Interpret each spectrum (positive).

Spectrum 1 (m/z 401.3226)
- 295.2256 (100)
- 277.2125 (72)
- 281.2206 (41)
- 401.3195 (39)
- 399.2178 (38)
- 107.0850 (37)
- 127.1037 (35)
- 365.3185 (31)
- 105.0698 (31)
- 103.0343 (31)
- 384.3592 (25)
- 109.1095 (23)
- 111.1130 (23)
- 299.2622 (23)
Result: Fragments with one fitting formula: 107.0850 C8H11+, 105.0698 C8H9+. Formula: undetermined. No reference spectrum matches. RT 11.2 min.

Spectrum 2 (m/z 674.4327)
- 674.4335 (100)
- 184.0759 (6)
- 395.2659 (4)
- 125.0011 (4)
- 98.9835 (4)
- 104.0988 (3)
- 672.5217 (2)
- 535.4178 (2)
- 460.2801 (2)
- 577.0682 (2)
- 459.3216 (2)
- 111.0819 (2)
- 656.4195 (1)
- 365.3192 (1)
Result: Ion formula probably C35H65NO9P+. RT 11.2 min.

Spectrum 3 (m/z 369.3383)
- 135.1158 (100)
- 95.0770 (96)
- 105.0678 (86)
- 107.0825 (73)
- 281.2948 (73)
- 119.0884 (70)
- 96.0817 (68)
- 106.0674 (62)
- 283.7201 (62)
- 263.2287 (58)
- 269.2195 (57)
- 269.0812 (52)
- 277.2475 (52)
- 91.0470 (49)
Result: Fragments with one fitting formula: 135.1158 C10H15+. Formula: undetermined. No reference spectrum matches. RT 11.2 min.

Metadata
Organism: Homo sapiens
Mass spectrometer: micrOTOF-Q II
Study: Study on the metabolomics and lipidomics approach of cells infected by SARS-CoV-2 virus
